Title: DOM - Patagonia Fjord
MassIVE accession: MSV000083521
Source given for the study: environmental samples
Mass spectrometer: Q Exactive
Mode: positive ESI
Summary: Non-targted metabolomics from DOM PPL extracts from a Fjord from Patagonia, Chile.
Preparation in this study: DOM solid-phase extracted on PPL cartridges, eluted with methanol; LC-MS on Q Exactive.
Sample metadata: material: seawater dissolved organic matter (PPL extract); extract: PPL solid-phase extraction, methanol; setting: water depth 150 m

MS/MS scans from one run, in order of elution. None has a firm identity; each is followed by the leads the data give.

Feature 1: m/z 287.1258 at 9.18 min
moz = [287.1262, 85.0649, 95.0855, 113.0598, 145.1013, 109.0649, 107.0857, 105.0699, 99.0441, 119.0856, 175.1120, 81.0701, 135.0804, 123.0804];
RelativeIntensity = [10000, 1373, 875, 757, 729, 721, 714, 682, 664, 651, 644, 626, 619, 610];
Best ion formula, uncertain: C15H20NaO4+. Confidence 0.76.
Assigned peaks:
287.1262: C15H20NaO4+ precursor
175.1120: C12H15O+
119.0856: C9H11+
113.0598: C6H9O2+
109.0649: C7H9O+
107.0857: C8H11+
105.0699: C8H9+
99.0441: C5H7O2+
95.0855: C7H11+
85.0649: C5H9O+
81.0701: C6H9+

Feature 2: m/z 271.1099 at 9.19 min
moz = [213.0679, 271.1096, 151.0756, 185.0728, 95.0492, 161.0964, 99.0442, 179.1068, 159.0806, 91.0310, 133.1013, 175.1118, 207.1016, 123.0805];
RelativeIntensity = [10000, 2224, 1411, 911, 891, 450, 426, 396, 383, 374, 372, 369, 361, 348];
Best ion formula, uncertain: C14H20ClO3+. Confidence 0.61.
Assigned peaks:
271.1096: C14H20ClO3+ precursor
213.0679: C11H14ClO2+ (C3H6O lost)
185.0728: C10H14ClO+ (C4H6O2 lost)
161.0964: C11H13O+
151.0756: C9H11O2+
99.0442: C5H7O2+
95.0492: C6H7O+

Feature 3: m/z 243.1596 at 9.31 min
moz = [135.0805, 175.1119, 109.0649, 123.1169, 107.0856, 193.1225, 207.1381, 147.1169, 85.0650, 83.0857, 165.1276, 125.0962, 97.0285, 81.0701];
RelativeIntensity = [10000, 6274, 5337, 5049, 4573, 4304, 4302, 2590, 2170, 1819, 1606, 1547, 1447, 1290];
Likely formula C13H22O4 ([M+H]+, ion C13H23O4+). Confidence 0.90.
Assigned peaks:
207.1381: C13H19O2+ (2 H2O lost)
193.1225: C12H17O2+ (CH6O2 lost)
175.1119: C12H15O+ (CH8O3 lost)
165.1276: C11H17O+ (C2H6O3 lost)
147.1169: C11H15+ (C2H8O4 lost)
125.0962: C8H13O+
123.1169: C9H15+
109.0649: C7H9O+
107.0856: C8H11+
97.0285: C5H5O2+
85.0650: C5H9O+
83.0857: C6H11+
81.0701: C6H9+

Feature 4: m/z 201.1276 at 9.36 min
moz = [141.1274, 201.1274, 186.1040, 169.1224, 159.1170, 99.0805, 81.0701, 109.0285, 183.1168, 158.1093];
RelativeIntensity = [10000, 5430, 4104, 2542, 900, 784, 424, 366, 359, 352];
The ion is C14H17O+.

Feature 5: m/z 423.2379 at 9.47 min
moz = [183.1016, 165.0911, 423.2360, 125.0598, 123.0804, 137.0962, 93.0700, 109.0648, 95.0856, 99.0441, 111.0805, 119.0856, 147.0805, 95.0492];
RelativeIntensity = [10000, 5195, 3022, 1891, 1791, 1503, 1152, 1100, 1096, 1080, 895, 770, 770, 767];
Best ion formula, uncertain: C23H35O7+. Confidence 0.78.
Assigned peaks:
423.2360: C23H35O7+ precursor
183.1016: C10H15O3+
147.0805: C10H11O+
137.0962: C9H13O+
119.0856: C9H11+
111.0805: C7H11O+
109.0648: C7H9O+
99.0441: C5H7O2+
95.0856: C7H11+
95.0492: C6H7O+
93.0700: C7H9+

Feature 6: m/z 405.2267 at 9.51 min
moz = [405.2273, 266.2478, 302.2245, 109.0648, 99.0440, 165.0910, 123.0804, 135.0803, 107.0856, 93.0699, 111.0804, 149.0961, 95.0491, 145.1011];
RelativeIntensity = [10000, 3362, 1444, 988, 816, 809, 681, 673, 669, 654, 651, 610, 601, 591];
Small ions: 111.0804 C7H11O+, 109.0648 C7H9O+, 107.0856 C8H11+, 99.0440 C5H7O2+, 95.0491 C6H7O+, 93.0699 C7H9+. No formula scored well. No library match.

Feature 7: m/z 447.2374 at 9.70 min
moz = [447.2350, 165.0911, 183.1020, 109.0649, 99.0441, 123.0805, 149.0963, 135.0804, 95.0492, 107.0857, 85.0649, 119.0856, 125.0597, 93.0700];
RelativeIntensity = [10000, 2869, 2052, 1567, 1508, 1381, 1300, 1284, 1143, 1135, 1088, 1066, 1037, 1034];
Candidate ion formulas, none certain: C25H35O7+, score 0.53. Top candidate: [M+H]+ of C25H34O7. Assuming C25H35O7+: fragment formulas: 183.1020 C10H15O3+, 119.0856 C9H11+, 109.0649 C7H9O+, 107.0857 C8H11+, 99.0441 C5H7O2+, 95.0492 C6H7O+, 93.0700 C7H9+, 85.0649 C5H9O+. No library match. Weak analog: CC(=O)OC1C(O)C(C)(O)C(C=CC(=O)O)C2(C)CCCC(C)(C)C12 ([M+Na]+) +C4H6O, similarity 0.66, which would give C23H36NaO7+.

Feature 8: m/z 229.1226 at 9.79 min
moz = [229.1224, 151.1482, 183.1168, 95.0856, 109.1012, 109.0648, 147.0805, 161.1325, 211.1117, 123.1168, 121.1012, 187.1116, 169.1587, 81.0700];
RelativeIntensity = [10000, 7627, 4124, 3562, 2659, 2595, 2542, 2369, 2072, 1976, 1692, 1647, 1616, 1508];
The ion is C15H17O2+. Confidence 1.00.
Assigned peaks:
229.1224: C15H17O2+ precursor
211.1117: C15H15O+ (H2O lost)
187.1116: C13H15O+ (C2H2O lost)
183.1168: C14H15+ (CH2O2 lost)
147.0805: C10H11O+ (C5H6O lost)
109.1012: C8H13+
109.0648: C7H9O+
95.0856: C7H11+
81.0700: C6H9+

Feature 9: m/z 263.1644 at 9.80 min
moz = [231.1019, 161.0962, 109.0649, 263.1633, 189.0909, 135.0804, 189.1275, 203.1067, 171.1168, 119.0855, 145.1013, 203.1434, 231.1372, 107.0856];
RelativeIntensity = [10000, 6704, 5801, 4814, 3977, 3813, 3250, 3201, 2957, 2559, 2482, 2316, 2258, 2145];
The ion is C16H23O3+. Confidence 1.00.
Assigned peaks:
263.1633: C16H23O3+ precursor
231.1372: C15H19O2+ (CH4O lost)
203.1434: C14H19O+ (C2H4O2 lost)
203.1067: C13H15O2+ (C3H8O lost)
189.1275: C13H17O+ (C3H6O2 lost)
189.0909: C12H13O2+ (C4H10O lost)
171.1168: C13H15+ (C3H8O3 lost)
161.0962: C11H13O+
119.0855: C9H11+
109.0649: C7H9O+
107.0856: C8H11+

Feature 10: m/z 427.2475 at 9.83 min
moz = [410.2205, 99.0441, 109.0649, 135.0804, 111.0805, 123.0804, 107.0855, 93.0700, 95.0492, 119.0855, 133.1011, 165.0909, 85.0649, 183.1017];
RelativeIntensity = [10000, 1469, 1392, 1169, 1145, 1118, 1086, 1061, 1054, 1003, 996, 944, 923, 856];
Mass differences fit NH3 to 410.2205. Small ions: 119.0855 C9H11+, 111.0805 C7H11O+, 109.0649 C7H9O+, 107.0855 C8H11+, 99.0441 C5H7O2+, 95.0492 C6H7O+, 93.0700 C7H9+, 85.0649 C5H9O+. Candidate ion formulas, none certain: C20H36N4O4P+, score 0.21; C21H36ClN4O3+, score 0.16. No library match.

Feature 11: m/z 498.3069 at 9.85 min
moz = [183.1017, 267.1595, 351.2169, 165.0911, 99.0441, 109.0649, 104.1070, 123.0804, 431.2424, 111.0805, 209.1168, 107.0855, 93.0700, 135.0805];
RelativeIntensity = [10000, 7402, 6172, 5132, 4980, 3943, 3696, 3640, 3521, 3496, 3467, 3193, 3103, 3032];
Best ion formula, uncertain: C26H44NO8+. Confidence 0.88.
Assigned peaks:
431.2424: C25H35O6+ (CH9NO2 lost)
351.2169: C20H31O5+
267.1595: C15H23O4+
209.1168: C12H17O3+
183.1017: C10H15O3+
111.0805: C7H11O+
109.0649: C7H9O+
107.0855: C8H11+
99.0441: C5H7O2+
93.0700: C7H9+

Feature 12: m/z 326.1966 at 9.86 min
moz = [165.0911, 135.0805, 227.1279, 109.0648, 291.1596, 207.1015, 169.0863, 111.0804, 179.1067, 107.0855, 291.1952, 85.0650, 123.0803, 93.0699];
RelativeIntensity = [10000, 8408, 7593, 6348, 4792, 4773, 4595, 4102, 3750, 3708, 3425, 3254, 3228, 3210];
Best ion formula, uncertain: C17H28NO5+. Confidence 0.79.
Assigned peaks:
291.1596: C17H23O4+ (H2O + NH3 lost)
227.1279: C12H19O4+ (C5H9NO lost)
207.1015: C12H15O3+
179.1067: C11H15O2+
169.0863: C9H13O3+
111.0804: C7H11O+
109.0648: C7H9O+
107.0855: C8H11+
93.0699: C7H9+
85.0650: C5H9O+

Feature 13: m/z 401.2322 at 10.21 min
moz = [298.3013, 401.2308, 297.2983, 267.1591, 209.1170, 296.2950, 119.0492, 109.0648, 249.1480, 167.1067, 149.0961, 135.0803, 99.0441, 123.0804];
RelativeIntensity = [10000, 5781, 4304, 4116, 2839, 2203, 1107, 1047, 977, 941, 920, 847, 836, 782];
Small ions: 167.1067 C10H15O2+, 109.0648 C7H9O+, 99.0441 C5H7O2+. No formula scored well. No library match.

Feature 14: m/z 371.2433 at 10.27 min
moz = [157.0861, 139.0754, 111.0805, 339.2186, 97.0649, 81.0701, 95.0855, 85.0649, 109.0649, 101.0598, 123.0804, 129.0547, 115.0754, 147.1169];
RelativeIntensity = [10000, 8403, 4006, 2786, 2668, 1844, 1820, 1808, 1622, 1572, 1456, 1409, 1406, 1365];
Likely formula C20H34O6 ([M+H]+, ion C20H35O6+). Confidence 0.85.
Assigned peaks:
157.0861: C8H13O3+
147.1169: C11H15+
139.0754: C8H11O2+
129.0547: C6H9O3+
115.0754: C6H11O2+
111.0805: C7H11O+
109.0649: C7H9O+
101.0598: C5H9O2+
97.0649: C6H9O+
95.0855: C7H11+
85.0649: C5H9O+
81.0701: C6H9+

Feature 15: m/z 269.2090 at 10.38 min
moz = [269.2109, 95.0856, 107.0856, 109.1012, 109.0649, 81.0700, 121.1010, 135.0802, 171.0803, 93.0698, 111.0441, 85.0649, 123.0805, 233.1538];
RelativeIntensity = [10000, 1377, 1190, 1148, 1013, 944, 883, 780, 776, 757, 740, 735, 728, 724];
No formula scored well. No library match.

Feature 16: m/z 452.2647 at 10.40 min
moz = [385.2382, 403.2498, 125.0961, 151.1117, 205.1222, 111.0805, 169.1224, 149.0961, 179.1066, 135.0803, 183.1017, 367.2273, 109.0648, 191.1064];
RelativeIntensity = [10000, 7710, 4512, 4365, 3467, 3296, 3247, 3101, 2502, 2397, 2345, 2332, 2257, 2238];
Best ion formula, uncertain: C24H38NO7+. Confidence 0.81.
Assigned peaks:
205.1222: C13H17O2+
191.1064: C12H15O2+
183.1017: C10H15O3+
179.1066: C11H15O2+
169.1224: C10H17O2+
151.1117: C10H15O+
125.0961: C8H13O+
111.0805: C7H11O+
109.0648: C7H9O+

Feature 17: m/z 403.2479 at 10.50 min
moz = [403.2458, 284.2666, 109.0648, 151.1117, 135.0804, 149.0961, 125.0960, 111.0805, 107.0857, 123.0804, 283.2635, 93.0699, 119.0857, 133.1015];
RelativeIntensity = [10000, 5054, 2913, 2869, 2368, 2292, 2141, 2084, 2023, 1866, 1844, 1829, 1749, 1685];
Likely formula C24H34O5 ([M+H]+, ion C24H35O5+). Confidence 0.83.
Assigned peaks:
403.2458: C24H35O5+ precursor
151.1117: C10H15O+
125.0960: C8H13O+
119.0857: C9H11+
111.0805: C7H11O+
109.0648: C7H9O+
107.0857: C8H11+
93.0699: C7H9+

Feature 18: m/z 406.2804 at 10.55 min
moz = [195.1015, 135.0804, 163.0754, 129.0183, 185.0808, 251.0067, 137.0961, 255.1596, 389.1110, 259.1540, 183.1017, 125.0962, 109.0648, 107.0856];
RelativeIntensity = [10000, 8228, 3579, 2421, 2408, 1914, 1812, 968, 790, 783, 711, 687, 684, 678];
Best ion formula, uncertain: C20H40NO7+. Confidence 0.59.
Assigned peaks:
259.1540: C13H23O5+
195.1015: C11H15O3+
185.0808: C9H13O4+
183.1017: C10H15O3+
163.0754: C10H11O2+
137.0961: C9H13O+
129.0183: C5H5O4+
125.0962: C8H13O+
109.0648: C7H9O+
107.0856: C8H11+

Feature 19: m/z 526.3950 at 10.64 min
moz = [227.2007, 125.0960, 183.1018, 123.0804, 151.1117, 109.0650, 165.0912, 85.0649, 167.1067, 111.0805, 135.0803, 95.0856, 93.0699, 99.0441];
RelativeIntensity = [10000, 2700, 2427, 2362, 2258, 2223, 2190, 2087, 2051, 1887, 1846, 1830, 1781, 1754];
Likely formula C26H52O9 ([M+NH4]+, ion C26H56NO9+). Class: Carboxylic acids and derivatives. This scan alone may not settle the call. Confidence 0.92.
Chance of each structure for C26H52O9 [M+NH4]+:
CCCCCCCCCCCCOC(=O)COCCOCCOCCOCCOCCOCCO (in silico): 11%
other: 89%
Assigned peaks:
227.2007: C14H27O2+
183.1018: C10H15O3+
167.1067: C10H15O2+
151.1117: C10H15O+
125.0960: C8H13O+
111.0805: C7H11O+
109.0650: C7H9O+
99.0441: C5H7O2+
95.0856: C7H11+
93.0699: C7H9+
85.0649: C5H9O+

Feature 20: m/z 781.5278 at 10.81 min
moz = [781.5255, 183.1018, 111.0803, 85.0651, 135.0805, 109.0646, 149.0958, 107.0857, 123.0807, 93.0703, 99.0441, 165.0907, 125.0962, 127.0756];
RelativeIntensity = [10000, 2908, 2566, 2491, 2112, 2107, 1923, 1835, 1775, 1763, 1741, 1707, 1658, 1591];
Likely formula C38H78O14 ([M+Na]+, ion C38H78NaO14+). Class: Organooxygen compounds. Another ion of the same compound would help confirm this. Confidence 0.79.
Assigned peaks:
781.5255: C38H78NaO14+ precursor
183.1018: C10H15O3+
127.0756: C7H11O2+
125.0962: C8H13O+
111.0803: C7H11O+
109.0646: C7H9O+
107.0857: C8H11+
99.0441: C5H7O2+
93.0703: C7H9+
85.0651: C5H9O+

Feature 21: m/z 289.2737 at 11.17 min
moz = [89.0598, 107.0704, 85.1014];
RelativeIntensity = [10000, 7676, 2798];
Likely formula C17H36O3 ([M+H]+, ion C17H37O3+). Confidence 0.97.
Chance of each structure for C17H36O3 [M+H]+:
2-(2-tridecoxyethoxy)ethanol, CCCCCCCCCCCCCOCCOCCO: 39%
2-[2-(11-methyldodecoxy)ethoxy]ethanol, CC(C)CCCCCCCCCCOCCOCCO: 4%
other: 57%
Assigned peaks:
107.0704: C4H11O3+
85.1014: C6H13+

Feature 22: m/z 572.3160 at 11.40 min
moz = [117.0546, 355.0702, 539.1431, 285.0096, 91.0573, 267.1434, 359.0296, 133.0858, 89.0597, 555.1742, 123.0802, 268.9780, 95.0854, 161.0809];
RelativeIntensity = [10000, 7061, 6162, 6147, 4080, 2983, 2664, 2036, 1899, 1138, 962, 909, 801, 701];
Small ions: 161.0809 C7H13O4+, 117.0546 C5H9O3+, 95.0854 C7H11+, 89.0597 C4H9O2+. No formula scored well. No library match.

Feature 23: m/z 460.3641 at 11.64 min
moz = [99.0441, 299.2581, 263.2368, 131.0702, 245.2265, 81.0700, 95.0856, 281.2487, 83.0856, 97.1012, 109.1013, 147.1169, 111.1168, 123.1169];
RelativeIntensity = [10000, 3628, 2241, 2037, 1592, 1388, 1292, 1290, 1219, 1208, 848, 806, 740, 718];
Candidate ion formulas, none certain: C25H50NO6+, score 0.67. Assuming C25H50NO6+: fragments: 299.2581 C18H35O3+, 245.2265 C18H29+, 147.1169 C11H15+, 131.0702 C6H11O3+, 123.1169 C9H15+, 111.1168 C8H15+, 109.1013 C8H13+, 99.0441 C5H7O2+, 97.1012 C7H13+, 95.0856 C7H11+, 83.0856 C6H11+, 81.0700 C6H9+. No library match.
